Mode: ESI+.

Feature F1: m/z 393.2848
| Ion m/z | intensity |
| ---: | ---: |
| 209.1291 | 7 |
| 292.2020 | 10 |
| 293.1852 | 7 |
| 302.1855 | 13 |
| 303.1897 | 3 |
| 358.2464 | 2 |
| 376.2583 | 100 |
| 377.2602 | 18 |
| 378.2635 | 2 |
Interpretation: Best ion formula, uncertain: C21H37N4O3+. This ion alone may not settle the call. RT 5.2 min.

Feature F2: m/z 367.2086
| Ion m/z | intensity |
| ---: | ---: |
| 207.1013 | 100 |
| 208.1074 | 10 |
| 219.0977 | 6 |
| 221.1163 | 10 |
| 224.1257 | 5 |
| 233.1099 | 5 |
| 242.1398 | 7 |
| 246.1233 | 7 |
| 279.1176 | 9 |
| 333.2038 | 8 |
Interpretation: A weak lead: FA 18:2;O4, C18H32O6, [M+Na]+. RT 5.3 min.
Fragment ions: 221.1163 = C11H18NaO3+; 207.1013 = C10H16NaO3+

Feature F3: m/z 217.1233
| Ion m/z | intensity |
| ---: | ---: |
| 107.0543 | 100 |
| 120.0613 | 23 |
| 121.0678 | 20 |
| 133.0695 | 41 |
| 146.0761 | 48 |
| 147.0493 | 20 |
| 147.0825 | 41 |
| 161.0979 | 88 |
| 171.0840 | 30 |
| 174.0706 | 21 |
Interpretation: Losses from the precursor: C2H6O to 171.0840. Formula: undetermined. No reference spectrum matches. RT 5.3 min.

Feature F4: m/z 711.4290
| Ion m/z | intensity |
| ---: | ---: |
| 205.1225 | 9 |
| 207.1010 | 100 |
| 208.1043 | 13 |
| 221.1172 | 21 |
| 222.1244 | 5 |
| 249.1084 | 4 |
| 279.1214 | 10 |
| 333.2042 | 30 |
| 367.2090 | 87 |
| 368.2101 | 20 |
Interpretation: Best ion formula, uncertain: C36H64NaO12+. RT 5.3 min.
Fragment ions: 333.2042 = C18H30NaO4+; 279.1214 = C13H20NaO5+; 207.1010 = C10H16NaO3+; 205.1225 = C13H17O2+

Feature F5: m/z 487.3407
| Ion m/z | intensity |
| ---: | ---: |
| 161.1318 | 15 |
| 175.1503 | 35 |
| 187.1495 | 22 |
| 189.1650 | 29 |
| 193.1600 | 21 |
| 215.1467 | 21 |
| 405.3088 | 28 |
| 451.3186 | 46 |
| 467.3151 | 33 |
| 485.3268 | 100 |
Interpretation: Formula: undetermined. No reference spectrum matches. RT 5.5 min.

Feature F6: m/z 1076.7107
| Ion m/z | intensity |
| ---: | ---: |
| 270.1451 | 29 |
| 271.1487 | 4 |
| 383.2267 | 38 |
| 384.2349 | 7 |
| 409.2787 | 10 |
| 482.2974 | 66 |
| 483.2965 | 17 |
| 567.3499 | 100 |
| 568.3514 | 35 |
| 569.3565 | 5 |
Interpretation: Best ion formula, uncertain: C53H94N11O12+. RT 5.5 min.

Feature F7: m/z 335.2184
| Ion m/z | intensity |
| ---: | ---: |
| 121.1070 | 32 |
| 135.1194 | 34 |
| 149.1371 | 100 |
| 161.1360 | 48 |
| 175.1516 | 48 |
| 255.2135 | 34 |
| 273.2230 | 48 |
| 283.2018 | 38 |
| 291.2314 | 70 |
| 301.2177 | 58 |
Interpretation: Best ion formula, uncertain: C18H32NaO4+. This scan alone may not settle the call. Much of the strong signal is not assigned to this ion. RT 5.5 min.

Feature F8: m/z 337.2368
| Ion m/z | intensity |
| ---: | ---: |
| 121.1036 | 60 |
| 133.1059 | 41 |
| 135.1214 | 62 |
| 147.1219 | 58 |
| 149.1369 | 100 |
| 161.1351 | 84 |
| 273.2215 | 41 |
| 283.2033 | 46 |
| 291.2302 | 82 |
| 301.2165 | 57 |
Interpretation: Ion formula C20H33O4+; adduct and structure open. This scan alone may not settle the call. Much of the strong signal is not assigned to this ion. RT 5.6 min.

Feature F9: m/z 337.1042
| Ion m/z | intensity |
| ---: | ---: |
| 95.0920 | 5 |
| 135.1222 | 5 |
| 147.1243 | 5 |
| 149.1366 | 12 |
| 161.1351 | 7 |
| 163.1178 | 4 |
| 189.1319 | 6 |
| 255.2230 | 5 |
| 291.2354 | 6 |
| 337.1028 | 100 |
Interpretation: Fragments with one fitting formula: 147.1243 C5H15N4O+. Formula: undetermined. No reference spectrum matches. RT 5.6 min.

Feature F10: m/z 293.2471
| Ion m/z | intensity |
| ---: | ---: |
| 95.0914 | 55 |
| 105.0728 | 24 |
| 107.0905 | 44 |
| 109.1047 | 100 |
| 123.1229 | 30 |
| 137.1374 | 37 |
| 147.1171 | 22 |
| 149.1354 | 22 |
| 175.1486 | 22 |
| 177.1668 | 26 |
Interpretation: Ion formula C19H33O2+; adduct and structure open. Much of the strong signal is not assigned to this ion. RT 5.7 min.

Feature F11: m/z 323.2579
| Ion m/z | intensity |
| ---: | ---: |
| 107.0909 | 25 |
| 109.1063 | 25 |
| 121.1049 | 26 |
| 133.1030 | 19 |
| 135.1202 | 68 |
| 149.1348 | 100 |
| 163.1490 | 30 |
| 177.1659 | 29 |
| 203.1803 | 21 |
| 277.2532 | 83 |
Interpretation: Losses from the precursor: CH2O2 to 277.2532. Fragments with one fitting formula: 163.1490 C12H19+. Formula: undetermined. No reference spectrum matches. RT 5.8 min.

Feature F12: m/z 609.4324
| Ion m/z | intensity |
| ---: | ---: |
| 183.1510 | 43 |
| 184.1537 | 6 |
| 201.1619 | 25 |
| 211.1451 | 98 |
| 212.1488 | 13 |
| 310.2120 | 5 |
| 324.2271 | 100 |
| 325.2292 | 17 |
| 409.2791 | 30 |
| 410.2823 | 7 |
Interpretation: C31H57N6O6+; most likely C31H56N6O6 as [M+H]+. No structure assigned. RT 5.8 min.
Fragment ions: 409.2791 = C16H37N6O6+; 211.1451 = C11H19N2O2+; 201.1619 = C10H21N2O2+; 183.1510 = C10H19N2O+
Structure candidates for C31H56N6O6 [M+H]+, most likely first: CCC(C)C(NC(=O)C1CCCN1)C(=O)NC(CC(C)C)C(=O)NC(C)(C)C(=O)N1CCCC1C(=O)NC(CO)C(C)C (0.13); other (0.87)

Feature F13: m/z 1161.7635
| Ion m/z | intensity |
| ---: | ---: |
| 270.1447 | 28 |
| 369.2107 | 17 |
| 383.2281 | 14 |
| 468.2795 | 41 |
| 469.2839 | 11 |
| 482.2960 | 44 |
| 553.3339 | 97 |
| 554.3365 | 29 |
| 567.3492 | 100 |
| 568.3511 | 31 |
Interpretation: Best ion formula, uncertain: C57H101N12O13+. Much of the strong signal is not assigned to this ion. RT 6.0 min.

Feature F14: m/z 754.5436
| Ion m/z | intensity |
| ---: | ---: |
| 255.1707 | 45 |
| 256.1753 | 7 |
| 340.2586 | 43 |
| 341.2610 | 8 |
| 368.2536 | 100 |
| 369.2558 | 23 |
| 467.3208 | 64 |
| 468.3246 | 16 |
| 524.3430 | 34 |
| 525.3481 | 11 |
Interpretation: Tentatively Hypocrin NPDG C, CCCCCCCC(=O)NC(C)(C)C(=O)NCC(=O)NC(CC(C)C)C(=O)NC(C)(C)C(=O)NCC(=O)NC(C(=O)NC(CO)CC(C)C)C(C)CC or a related isomer (C38H71N7O8, [M+H]+). Likely class: Polypeptides. RT 6.0 min.
Fragment ions: 524.3430 = C21H46N7O8+; 467.3208 = C19H43N6O7+; 368.2536 = C14H34N5O6+; 340.2586 = C13H34N5O5+; 255.1707 = C13H23N2O3+

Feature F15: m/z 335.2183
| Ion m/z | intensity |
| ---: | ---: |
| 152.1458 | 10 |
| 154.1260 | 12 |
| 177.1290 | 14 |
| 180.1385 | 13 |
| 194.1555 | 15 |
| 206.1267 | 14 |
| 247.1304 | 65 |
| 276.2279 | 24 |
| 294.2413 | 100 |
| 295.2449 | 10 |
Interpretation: Ion formula C18H32NaO4+; adduct and structure open. Much of the strong signal is not assigned to this ion. RT 6.2 min.

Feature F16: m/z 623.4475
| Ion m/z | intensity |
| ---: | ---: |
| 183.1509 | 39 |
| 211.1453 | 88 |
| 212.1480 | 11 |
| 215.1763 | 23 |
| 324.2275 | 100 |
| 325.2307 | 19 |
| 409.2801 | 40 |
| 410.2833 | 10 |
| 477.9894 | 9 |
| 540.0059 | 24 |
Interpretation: Tentatively CCC(C)C(NC(=O)C1CCCN1)C(=O)NC(CC(C)C)C(=O)NC(C)(C)C(=O)N1CCCC1C(=O)NC(CO)CC(C)C or a related isomer (C32H58N6O6, [M+H]+). RT 6.2 min.
Fragment ions: 409.2801 = C16H37N6O6+; 215.1763 = C11H23N2O2+; 211.1453 = C11H19N2O2+; 183.1509 = C10H19N2O+
Structure candidates for C32H58N6O6 [M+H]+, most likely first: CCC(C)C(NC(=O)C1CCCN1)C(=O)NC(CC(C)C)C(=O)NC(C)(C)C(=O)N1CCCC1C(=O)NC(CO)CC(C)C (0.20); other (0.80)

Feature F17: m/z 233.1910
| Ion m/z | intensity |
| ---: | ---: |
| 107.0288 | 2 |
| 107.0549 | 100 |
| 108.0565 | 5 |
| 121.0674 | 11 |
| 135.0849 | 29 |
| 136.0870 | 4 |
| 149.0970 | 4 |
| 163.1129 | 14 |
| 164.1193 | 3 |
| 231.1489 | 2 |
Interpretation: Best ion formula, uncertain: C16H25O+. The call may need more than this one scan. Much of the strong signal is not assigned to this ion. RT 6.3 min.

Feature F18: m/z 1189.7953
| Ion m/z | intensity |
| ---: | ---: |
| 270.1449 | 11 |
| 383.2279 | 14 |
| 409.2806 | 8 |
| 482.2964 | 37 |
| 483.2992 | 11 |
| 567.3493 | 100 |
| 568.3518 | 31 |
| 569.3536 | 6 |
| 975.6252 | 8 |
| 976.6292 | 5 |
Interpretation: Best ion formula, uncertain: C59H105N12O13+. Much of the strong signal is not assigned to this ion. RT 6.4 min.

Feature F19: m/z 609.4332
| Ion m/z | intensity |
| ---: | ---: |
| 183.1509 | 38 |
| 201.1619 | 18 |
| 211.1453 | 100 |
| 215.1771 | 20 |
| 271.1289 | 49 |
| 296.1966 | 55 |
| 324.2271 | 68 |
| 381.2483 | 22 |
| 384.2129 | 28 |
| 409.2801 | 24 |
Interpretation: Best ion formula, uncertain: C31H57N6O6+. RT 6.4 min.
Fragment ions: 409.2801 = C16H37N6O6+; 381.2483 = C14H33N6O6+; 324.2271 = C12H30N5O5+; 215.1771 = C11H23N2O2+; 211.1453 = C11H19N2O2+; 201.1619 = C10H21N2O2+; 183.1509 = C10H19N2O+
Structure candidates for C31H56N6O6 [M+H]+, most likely first: CCC(C)C(NC(=O)C1CCCN1)C(=O)NC(CC(C)C)C(=O)NC(C)(C)C(=O)N1CCCC1C(=O)NC(CO)C(C)C (0.20); other (0.80)

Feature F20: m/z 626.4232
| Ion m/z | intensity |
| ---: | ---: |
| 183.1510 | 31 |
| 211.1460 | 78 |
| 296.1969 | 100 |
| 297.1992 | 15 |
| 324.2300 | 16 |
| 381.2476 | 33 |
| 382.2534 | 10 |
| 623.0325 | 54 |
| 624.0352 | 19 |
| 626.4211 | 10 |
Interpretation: Best ion formula, uncertain: C30H56N7O7+. RT 6.6 min.
Fragment ions: 626.4211 = precursor; 381.2476 = C14H33N6O6+; 324.2300 = C17H30N3O3+; 211.1460 = C11H19N2O2+; 183.1510 = C10H19N2O+
Structure candidates for C30H55N7O7 [M+H]+, most likely first: CC(C)CC(CO)NC(=O)C(CCC(N)=O)NC(=O)C(C)(C)NC(=O)C(C)(C)NC(=O)C(CC(C)C)NC(=O)C1CCCN1 (in silico) (0.10); other (0.90)

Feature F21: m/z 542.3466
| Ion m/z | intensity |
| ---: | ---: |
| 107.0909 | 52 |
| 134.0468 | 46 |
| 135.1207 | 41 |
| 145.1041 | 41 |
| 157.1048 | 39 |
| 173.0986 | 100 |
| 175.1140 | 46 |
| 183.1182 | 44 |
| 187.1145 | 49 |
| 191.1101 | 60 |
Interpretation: Formula: undetermined. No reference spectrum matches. RT 6.7 min.

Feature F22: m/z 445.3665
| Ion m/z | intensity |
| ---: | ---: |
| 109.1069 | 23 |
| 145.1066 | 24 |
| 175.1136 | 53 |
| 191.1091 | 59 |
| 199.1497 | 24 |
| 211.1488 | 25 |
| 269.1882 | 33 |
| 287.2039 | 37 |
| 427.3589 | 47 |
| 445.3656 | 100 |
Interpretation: Losses from the precursor: H2O to 427.3589. Formula: undetermined. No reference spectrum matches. RT 6.7 min.

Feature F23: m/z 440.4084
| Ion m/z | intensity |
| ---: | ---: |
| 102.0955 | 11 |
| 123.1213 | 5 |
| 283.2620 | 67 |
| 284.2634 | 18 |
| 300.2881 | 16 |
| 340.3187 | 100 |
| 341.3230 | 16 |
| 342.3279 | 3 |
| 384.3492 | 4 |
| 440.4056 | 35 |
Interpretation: Ion formula C27H54NO3+; adduct and structure open. This scan alone may not settle the call. RT 6.7 min.

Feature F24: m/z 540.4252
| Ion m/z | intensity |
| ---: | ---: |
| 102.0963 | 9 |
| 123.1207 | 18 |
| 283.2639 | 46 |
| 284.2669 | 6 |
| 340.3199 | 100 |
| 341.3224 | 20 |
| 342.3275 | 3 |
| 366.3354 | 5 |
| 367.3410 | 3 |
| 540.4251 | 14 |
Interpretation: Best ion formula, uncertain: C31H58NO6+. This scan alone may not settle the call. RT 6.8 min.

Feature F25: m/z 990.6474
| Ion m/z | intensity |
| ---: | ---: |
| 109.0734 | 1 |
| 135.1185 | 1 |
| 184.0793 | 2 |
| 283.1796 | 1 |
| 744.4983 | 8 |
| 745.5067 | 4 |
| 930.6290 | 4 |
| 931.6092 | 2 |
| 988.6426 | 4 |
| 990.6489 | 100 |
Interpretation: Losses from the precursor: C2H4O2 to 930.6290. Fragments with one fitting formula: 135.1185 C10H15+. Formula: undetermined. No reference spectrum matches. RT 6.9 min.

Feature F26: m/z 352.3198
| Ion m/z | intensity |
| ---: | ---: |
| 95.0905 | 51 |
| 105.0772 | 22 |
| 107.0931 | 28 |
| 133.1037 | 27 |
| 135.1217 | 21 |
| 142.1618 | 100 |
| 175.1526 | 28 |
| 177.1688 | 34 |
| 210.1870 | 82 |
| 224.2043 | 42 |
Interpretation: Best ion formula, uncertain: C22H42NO2+. The call may need more than this one scan. Much of the strong signal is not assigned to this ion. RT 7.0 min.

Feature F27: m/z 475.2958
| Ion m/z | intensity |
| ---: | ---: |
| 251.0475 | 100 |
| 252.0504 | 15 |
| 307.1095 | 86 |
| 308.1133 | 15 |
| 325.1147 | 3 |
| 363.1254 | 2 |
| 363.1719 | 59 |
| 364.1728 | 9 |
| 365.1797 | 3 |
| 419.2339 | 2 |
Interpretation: C28H44O4P+; most likely C28H43O4P as [M+H]+. No structure assigned. Likely class: Organic phosphoric acids and derivatives. RT 7.0 min.
Fragment ions: 363.1719 = C20H28O4P+; 307.1095 = C16H20O4P+; 251.0475 = C12H12O4P+
Structure candidates for C28H43O4P [M+H]+, most likely first: bis(2,4-ditert-butylphenyl) hydrogen phosphate, CC(C)(C)c1ccc(OP(=O)(O)Oc2ccc(C(C)(C)C)cc2C(C)(C)C)c(C(C)(C)C)c1 (0.30); bis(2,6-ditert-butylphenyl) hydrogen phosphate, CC(C)(C)c1cccc(C(C)(C)C)c1OP(=O)(O)Oc1c(C(C)(C)C)cccc1C(C)(C)C (0.07); CC(C)(C)CC(C)(C)c1ccc(OP(=O)(O)Oc2ccc(C(C)(C)CC(C)(C)C)cc2)cc1 (0.04); bis(3,5-ditert-butylphenyl) hydrogen phosphate, CC(C)(C)c1cc(OP(=O)(O)Oc2cc(C(C)(C)C)cc(C(C)(C)C)c2)cc(C(C)(C)C)c1 (0.03); other (0.56)

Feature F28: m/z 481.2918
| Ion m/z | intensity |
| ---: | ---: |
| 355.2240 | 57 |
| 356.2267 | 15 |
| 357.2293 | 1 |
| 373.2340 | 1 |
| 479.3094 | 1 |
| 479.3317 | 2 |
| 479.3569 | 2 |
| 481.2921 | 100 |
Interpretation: C28H42NaO5+; most likely C28H42O5 as [M+Na]+. No structure assigned. Likely class: Prenol lipids. This scan alone may not settle the call. RT 7.3 min.
Fragment ions: 481.2921 = precursor; 355.2240 = C21H32NaO3+
Structure candidates for C28H42O5 [M+Na]+, most likely first: Chaxine B, CC(C)C(C)C=CC(C)C1CCC2C(=CC(=O)OC3(C)CCC(O)CC3=O)C(=O)CCC21C (0.29); CC(C)C(C)C=CC(C)C1CCC2C(=CC(=O)OC3CCC(C)(O)C(=O)C3)C(=O)CCC21C (0.04); other (0.67)

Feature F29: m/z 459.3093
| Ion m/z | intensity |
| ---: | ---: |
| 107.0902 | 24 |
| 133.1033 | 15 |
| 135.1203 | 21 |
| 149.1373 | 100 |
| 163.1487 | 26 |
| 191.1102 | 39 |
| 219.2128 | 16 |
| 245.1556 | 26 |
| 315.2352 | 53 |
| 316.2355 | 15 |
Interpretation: Ion formula C28H43O5+; adduct and structure open. This scan alone may not settle the call. Much of the strong signal is not assigned to this ion. RT 7.3 min.

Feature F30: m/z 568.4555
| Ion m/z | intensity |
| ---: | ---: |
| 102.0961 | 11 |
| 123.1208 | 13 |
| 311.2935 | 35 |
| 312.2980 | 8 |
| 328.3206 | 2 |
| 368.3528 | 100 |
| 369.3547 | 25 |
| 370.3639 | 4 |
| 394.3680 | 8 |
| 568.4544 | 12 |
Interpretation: C33H62NO6+; most likely C33H61NO6 as [M+H]+. No structure assigned. This scan alone may not settle the call. RT 7.4 min.
Fragment ions: 568.4544 = precursor; 394.3680 = C25H48NO2+; 368.3528 = C23H46NO2+
Structure candidates for C33H61NO6 [M+H]+, most likely first: CCCCCCCCCCCCCCCCCC(=O)OCCN1C(C)(C)CC(OC(=O)CCC(=O)O)CC1(C)C (in silico) (0.18); other (0.82)

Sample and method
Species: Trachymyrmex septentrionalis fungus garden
MS platform: maXis
This injection: extract: dichloromethane:methanol 2:1; time: day 4; treatment: Trichoderma sp. JKS1884; material: fungus garden
Project: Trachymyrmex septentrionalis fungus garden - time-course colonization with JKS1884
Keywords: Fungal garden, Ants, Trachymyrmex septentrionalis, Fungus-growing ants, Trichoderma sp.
